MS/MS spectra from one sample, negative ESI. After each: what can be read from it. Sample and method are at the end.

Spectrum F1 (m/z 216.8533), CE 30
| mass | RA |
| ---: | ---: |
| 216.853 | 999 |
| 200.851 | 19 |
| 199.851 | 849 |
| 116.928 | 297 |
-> Reads as inorganic or metal-containing ion. Confidence 0.80. Observed at 373 s.

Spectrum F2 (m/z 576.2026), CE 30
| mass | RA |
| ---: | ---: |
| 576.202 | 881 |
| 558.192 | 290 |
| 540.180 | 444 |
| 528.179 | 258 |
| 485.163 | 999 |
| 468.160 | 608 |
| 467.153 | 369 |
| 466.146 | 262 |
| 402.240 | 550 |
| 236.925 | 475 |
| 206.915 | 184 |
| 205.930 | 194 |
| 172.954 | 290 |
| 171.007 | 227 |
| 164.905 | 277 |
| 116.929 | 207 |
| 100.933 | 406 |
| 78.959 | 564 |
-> Neutral losses: H2O to 558.192. Formula candidates: C25H39NO10PS-, score 0.10. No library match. Observed at 370 s.

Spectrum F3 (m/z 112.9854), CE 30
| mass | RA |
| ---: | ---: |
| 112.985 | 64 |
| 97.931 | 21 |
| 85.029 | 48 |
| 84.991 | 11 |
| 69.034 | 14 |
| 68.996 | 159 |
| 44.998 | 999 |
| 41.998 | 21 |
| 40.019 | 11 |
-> The ion is C2F3O2-. Much of the strong signal is not assigned to this ion. Observed at 368 s.

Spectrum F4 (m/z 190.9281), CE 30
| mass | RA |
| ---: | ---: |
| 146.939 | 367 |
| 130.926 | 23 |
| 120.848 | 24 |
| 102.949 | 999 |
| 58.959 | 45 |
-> Reads as inorganic or metal-containing ion. Confidence 0.80. Observed at 367 s.

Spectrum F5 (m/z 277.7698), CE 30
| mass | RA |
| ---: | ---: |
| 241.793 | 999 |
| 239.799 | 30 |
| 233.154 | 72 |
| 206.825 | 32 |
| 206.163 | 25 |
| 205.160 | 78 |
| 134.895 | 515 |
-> Reads as inorganic or metal-containing ion. Confidence 0.80. Observed at 366 s.

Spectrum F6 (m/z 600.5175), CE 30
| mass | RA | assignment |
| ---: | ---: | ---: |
| 554.515 | 28 |  |
| 554.308 | 16 |  |
| 536.505 | 18 |  |
| 492.136 | 48 |  |
| 465.303 | 96 |  |
| 431.180 | 15 |  |
| 343.305 | 27 |  |
| 342.300 | 999 | C20H40NO3- |
| 328.285 | 71 | C19H38NO3- |
| 310.274 | 106 | C19H36NO2- |
| 300.291 | 38 |  |
| 294.279 | 57 | C19H36NO- |
| 239.238 | 56 | C16H31O- |
| 200.859 | 40 |  |
| 182.173 | 15 |  |
| 152.997 | 21 |  |
| 100.040 | 39 |  |
| 84.045 | 138 | C4H6NO- |
-> Best ion formula, uncertain: C35H70NO6-. Likely class: Sphingolipids. Confidence 0.89. Observed at 370 s.

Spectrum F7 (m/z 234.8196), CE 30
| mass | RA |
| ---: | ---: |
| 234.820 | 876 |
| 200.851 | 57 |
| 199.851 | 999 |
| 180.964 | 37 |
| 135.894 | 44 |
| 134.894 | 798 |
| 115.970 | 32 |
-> Reads as inorganic or metal-containing ion. Confidence 0.80. Observed at 372 s.

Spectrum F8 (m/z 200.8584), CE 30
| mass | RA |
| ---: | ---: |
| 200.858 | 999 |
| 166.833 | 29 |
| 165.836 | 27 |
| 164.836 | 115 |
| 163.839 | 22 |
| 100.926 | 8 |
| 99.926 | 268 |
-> Reads as inorganic or metal-containing ion. Confidence 0.80. Observed at 371 s.

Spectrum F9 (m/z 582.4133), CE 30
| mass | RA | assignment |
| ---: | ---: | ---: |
| 524.396 | 17 |  |
| 523.395 | 579 |  |
| 522.393 | 145 | C27H57NO6P- (C2H4O2 lost) |
| 515.298 | 20 |  |
| 314.241 | 21 |  |
| 313.238 | 999 | C18H33O4- |
| 313.203 | 17 |  |
| 313.189 | 23 |  |
| 287.222 | 127 | C16H31O4- |
| 269.212 | 226 | C16H29O3- |
| 202.866 | 13 |  |
| 200.857 | 19 |  |
| 199.866 | 13 |  |
| 198.863 | 83 |  |
| 160.842 | 29 |  |
| 142.069 | 14 |  |
| 125.873 | 16 |  |
| 116.928 | 19 |  |
-> Ion C29H61NO8P-, likely [M+HCOO]- of C28H60NO6P; structure open. This scan alone may not settle the call. Confidence 0.92. Observed at 370 s.
Structure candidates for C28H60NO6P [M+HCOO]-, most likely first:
CCCCCCCCCCCCCCCCCCOCC(COP(=O)([O-])OCC[N+](C)(C)C)OCC: 12%
CC(C)CCCC(C)CCCC(C)CCCC(C)CCC(OP(=O)([O-])OCC[N+](C)(C)C)C(O)CO: 10%
not listed: 78%

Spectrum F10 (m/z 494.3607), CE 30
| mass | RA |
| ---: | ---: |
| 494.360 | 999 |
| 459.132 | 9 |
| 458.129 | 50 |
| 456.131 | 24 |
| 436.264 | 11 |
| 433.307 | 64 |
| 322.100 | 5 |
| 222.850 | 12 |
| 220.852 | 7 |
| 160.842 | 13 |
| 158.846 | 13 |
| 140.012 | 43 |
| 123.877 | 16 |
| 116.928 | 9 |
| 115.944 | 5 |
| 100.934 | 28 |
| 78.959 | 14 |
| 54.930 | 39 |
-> Tentatively the lipid LPE O-20:0 (C25H54NO6P, [M-H]-). Observed at 368 s.

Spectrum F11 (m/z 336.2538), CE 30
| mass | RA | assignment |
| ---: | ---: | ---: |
| 336.254 | 608 | C20H34NO3- (precursor) |
| 146.939 | 38 |  |
| 116.928 | 64 |  |
| 100.933 | 48 |  |
| 74.025 | 999 | C2H4NO2- |
-> Tentatively the lipid FA 18:2 amide of glycine (C20H35NO3, [M-H]-). Confidence 0.67. Observed at 372 s.

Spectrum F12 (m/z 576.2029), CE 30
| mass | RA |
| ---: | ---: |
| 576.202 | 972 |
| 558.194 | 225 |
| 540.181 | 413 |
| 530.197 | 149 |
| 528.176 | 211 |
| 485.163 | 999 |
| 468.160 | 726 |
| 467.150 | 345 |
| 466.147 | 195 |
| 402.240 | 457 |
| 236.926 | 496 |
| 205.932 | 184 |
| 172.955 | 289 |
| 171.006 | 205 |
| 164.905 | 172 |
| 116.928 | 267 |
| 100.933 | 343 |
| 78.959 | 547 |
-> Neutral losses: 2 H2O to 540.181, CH2O2 to 530.197. No confident formula. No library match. Observed at 366 s.

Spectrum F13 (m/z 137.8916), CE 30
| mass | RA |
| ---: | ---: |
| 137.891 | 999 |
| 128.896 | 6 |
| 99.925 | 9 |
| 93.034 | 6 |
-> Reads as inorganic or metal-containing ion. This scan alone may not settle the call. Confidence 0.78. Observed at 368 s.

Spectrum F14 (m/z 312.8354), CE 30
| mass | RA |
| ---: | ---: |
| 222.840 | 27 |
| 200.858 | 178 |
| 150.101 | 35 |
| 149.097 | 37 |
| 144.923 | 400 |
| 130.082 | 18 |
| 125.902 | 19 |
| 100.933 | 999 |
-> Reads as inorganic or metal-containing ion. Confidence 0.80. Observed at 370 s.

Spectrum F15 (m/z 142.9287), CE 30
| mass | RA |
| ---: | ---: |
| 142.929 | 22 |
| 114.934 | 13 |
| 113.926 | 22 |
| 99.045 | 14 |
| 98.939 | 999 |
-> Reads as inorganic or metal-containing ion. This scan alone may not settle the call. Confidence 0.78. Observed at 371 s.

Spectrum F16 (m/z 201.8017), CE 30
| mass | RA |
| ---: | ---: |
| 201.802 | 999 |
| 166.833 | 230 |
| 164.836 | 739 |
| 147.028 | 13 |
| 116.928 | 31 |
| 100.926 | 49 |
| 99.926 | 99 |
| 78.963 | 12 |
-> Reads as inorganic or metal-containing ion. Confidence 0.80. Observed at 368 s.

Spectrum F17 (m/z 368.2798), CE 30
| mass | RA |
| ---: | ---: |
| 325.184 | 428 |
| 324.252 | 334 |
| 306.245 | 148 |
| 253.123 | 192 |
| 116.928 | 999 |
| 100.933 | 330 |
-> Best ion formula, uncertain: C21H38NO4-. This scan alone may not settle the call. Much of the strong signal is not assigned to this ion. Observed at 371 s.

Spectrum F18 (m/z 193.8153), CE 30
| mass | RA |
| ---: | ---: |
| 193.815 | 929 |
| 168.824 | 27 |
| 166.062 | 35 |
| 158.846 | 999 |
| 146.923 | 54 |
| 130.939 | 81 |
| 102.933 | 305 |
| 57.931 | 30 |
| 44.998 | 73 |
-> Reads as inorganic or metal-containing ion. Confidence 0.80. Observed at 367 s.

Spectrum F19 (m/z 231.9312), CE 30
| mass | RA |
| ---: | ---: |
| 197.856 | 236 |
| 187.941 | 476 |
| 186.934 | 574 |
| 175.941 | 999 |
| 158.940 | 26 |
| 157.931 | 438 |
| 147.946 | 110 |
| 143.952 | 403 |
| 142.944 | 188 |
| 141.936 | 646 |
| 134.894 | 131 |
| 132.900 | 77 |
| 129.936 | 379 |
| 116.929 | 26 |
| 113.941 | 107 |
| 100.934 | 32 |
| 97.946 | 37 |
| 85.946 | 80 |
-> Reads as inorganic or metal-containing ion. Confidence 0.80. Observed at 369 s.

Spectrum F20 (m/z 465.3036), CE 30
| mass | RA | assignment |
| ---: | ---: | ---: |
| 465.304 | 842 | C27H45O4S- (precursor) |
| 408.235 | 15 |  |
| 405.279 | 18 |  |
| 404.187 | 14 |  |
| 269.248 | 51 | C17H33O2- |
| 226.123 | 10 |  |
| 180.066 | 42 |  |
| 164.072 | 14 |  |
| 152.996 | 17 |  |
| 116.928 | 40 |  |
| 100.933 | 28 |  |
| 98.956 | 15 |  |
| 97.959 | 26 |  |
| 96.960 | 999 | HO4S- |
-> [M-H]- of C27H46O4S; a weak lead is cholesterol sulfate, CC(C)CCCC(C)C1CCC2C3CC=C4CC(OS(=O)(=O)O)CCC4(C)C3CCC12C or something close to it. This scan alone may not settle the call. Confidence 0.61. Observed at 368 s.
Structure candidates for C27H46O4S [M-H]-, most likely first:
cholesterol sulfate, CC(C)CCCC(C)C1CCC2C3CC=C4CC(OS(=O)(=O)O)CCC4(C)C3CCC12C: 30%
CC(CCC(C)(C)C)C1CCC2C3CC=C4CC(OS(=O)(=O)O)CCC4(C)C3CCC12C: 3%
not listed: 67%

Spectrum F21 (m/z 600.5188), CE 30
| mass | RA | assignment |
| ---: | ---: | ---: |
| 564.275 | 14 |  |
| 554.509 | 24 |  |
| 492.135 | 58 |  |
| 465.303 | 105 |  |
| 343.303 | 33 |  |
| 342.300 | 999 | C20H40NO3- |
| 328.282 | 76 |  |
| 310.275 | 111 | C19H36NO2- |
| 300.290 | 43 | C18H38NO2- |
| 294.280 | 55 | C19H36NO- |
| 241.010 | 17 |  |
| 239.237 | 44 | C16H31O- |
| 214.048 | 44 |  |
| 200.859 | 32 |  |
| 152.995 | 25 |  |
| 142.875 | 15 |  |
| 100.040 | 31 |  |
| 84.045 | 138 | C4H6NO- |
-> Best ion formula, uncertain: C35H70NO6-. Confidence 0.89. Observed at 366 s.

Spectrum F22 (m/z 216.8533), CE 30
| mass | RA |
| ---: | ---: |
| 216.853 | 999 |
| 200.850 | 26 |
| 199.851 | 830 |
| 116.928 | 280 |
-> Reads as inorganic or metal-containing ion. Confidence 0.80. Observed at 368 s.

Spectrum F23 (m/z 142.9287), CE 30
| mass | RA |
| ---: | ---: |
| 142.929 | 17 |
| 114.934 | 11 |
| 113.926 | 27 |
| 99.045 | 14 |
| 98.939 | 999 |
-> Reads as inorganic or metal-containing ion. This scan alone may not settle the call. Confidence 0.78. Observed at 367 s.

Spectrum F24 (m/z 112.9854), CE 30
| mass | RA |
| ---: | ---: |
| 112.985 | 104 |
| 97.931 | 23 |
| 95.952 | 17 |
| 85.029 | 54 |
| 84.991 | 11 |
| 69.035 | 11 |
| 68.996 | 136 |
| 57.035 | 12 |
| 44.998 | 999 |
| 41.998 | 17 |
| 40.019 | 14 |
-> The ion is C2F3O2-. Much of the strong signal is not assigned to this ion. Observed at 372 s.

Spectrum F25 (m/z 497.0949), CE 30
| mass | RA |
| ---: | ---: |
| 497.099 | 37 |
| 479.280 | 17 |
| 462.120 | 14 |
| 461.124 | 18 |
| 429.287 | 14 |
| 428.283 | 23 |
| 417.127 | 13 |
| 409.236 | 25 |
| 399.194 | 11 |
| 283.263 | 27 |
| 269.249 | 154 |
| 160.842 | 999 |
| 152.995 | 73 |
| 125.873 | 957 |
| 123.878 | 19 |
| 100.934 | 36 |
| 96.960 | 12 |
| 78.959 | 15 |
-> Reads as inorganic or metal-containing ion. Confidence 0.80. Observed at 369 s.

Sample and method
Organism or sample type: Mus musculus
Mass spectrometer: Thermo Orbitrap Exploris 120
Study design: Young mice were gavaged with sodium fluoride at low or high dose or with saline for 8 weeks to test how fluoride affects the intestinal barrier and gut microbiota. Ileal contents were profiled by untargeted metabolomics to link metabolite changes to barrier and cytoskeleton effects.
Treatment: sodium fluoride (gavage)
Strain: C57BL/6J
Extract: 80% methanol-water
Time: 8 weeks
Dose: 12 mg/kg
Material: ileal contents
Title: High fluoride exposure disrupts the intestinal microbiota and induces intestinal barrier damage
